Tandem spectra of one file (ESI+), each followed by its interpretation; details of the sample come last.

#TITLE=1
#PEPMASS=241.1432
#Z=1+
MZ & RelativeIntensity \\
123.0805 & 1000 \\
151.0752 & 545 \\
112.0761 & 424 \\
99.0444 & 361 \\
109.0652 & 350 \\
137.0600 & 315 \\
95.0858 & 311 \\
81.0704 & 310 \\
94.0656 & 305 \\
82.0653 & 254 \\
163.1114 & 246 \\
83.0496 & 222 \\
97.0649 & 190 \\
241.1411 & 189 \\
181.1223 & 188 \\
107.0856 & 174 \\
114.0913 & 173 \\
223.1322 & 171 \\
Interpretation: Likely formula C13H20O4 ([M+H]+, ion C13H21O4+). tR 115 s.
Annotated peaks: 81.0704 C6H9+ | 83.0496 C5H7O+ | 95.0858 C7H11+ | 97.0649 C6H9O+ | 99.0444 C5H7O2+ | 107.0856 C8H11+ | 109.0652 C7H9O+ | 123.0805 C8H11O+ | 137.0600 C8H9O2+ | 151.0752 C9H11O2+ (loss of C4H10O2) | 163.1114 C11H15O+ (loss of C2H6O3) | 181.1223 C11H17O2+ (loss of C2H4O2) | 223.1322 C13H19O3+ (loss of H2O) | 241.1411 C13H21O4+ (precursor)

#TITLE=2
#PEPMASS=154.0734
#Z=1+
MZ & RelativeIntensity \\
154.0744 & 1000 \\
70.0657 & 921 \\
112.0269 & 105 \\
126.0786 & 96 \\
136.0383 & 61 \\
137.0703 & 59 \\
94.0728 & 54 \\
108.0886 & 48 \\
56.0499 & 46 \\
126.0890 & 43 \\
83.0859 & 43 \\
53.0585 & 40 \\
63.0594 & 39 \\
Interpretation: Mass differences fit CO to 126.0786, C3H6 to 112.0269. tR 113 s.

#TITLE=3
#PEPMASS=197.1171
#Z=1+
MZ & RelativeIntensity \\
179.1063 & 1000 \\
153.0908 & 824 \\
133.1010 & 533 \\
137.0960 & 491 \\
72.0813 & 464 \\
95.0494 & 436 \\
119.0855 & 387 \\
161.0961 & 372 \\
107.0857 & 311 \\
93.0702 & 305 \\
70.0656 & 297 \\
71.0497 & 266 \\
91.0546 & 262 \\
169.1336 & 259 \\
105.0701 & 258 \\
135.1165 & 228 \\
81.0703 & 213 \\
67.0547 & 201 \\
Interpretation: Mass differences fit H2O to 179.1063, 2 H2O to 161.0961, C2H4O2 to 137.0960, CH2O2 + H2O to 133.1010. Fragments with one fitting formula: 137.0960 C9H13O+, 135.1165 C10H15+, 133.1010 C10H13+, 119.0855 C9H11+, 107.0857 C8H11+, 105.0701 C8H9+, 95.0494 C6H7O+, 93.0702 C7H9+, 91.0546 C7H7+, 81.0703 C6H9+, 72.0813 C4H10N+, 71.0497 C4H7O+, 67.0547 C5H7+. Commonly read as 91.0546 (benzyl or tropylium), though other structures fit. tR 115 s.

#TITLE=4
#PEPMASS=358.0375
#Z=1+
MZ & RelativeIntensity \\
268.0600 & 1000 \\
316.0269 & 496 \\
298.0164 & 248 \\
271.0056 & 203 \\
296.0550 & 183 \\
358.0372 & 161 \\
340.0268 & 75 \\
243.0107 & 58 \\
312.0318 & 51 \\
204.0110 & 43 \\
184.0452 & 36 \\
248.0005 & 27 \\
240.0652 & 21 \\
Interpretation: Tentative formulas, best first: C17H12NO6S+ (75% of fragment height). If right, neutral C17H11NO6S, [M+H]+. If C17H12NO6S+: fragments: 316.0269 C15H10NO5S+, 298.0164 C15H8NO4S+, 296.0550 C16H10NO5+, 268.0600 C15H10NO4+, 243.0107 C13H7O3S+, 204.0110 C10H6NO2S+. Mass differences fit C2H2O to 316.0269, C2H4O2 to 298.0164. tR 114 s.

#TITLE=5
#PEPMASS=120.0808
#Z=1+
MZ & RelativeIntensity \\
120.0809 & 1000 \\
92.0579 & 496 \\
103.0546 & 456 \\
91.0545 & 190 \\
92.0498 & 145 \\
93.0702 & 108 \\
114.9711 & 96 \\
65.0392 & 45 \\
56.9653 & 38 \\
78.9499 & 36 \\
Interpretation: The ion is C8H10N+. tR 113 s.
Annotated peaks: 65.0392 C5H5+ (loss of C3H5N) | 91.0545 C7H7+ (loss of CH3N) | 92.0498 C6H6N+ (loss of C2H4) | 93.0702 C7H9+ (loss of HCN) | 103.0546 C8H7+ (loss of NH3) | 120.0809 C8H10N+ (precursor)

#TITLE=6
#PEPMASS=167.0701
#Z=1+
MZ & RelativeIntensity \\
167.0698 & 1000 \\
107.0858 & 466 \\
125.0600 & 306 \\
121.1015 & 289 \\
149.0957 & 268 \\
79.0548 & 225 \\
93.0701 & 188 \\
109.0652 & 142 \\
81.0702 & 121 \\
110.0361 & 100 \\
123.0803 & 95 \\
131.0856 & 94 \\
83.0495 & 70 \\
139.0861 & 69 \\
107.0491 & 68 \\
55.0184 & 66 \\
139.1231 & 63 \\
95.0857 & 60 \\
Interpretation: Mass differences fit C2H2O to 125.0600, CO2 to 123.0803, C2H2O3 to 93.0701, C3H2O3 to 81.0702. Fragments with one fitting formula: 125.0600 C7H9O2+, 123.0803 C8H11O+, 109.0652 C7H9O+, 107.0858 C8H11+, 107.0491 C7H7O+, 95.0857 C7H11+, 93.0701 C7H9+, 83.0495 C5H7O+, 81.0702 C6H9+. tR 110 s.

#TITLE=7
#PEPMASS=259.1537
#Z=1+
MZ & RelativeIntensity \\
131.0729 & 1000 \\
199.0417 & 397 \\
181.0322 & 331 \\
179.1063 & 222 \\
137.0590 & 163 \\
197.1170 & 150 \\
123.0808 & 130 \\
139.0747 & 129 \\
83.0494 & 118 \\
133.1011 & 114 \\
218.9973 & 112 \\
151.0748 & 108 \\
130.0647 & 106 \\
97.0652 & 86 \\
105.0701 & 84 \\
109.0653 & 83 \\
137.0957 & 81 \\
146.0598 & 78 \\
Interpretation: The ion is C13H23O5+. This ion alone may not settle the call. Much of the strong signal is not assigned to this ion. tR 110 s.

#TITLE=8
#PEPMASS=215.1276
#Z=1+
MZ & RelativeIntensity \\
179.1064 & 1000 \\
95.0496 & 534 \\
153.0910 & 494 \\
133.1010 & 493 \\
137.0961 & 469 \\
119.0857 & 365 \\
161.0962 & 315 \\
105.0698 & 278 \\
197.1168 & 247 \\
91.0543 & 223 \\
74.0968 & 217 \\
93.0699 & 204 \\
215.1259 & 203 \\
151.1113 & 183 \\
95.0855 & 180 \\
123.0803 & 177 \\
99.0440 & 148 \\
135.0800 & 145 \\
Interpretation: Mass differences fit H2O to 197.1168, 2 H2O to 179.1064, 3 H2O to 161.0962, CH2O2 + H2O to 151.1113. Fragments with one fitting formula: 153.0910 C9H13O2+, 137.0961 C9H13O+, 123.0803 C8H11O+, 99.0440 C5H7O2+, 95.0855 C7H11+, 95.0496 C6H7O+, 93.0699 C7H9+, 74.0968 C4H12N+. tR 113 s.

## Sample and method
Species: Streptomyces sp.
MS platform: Q Exactive HF
Study: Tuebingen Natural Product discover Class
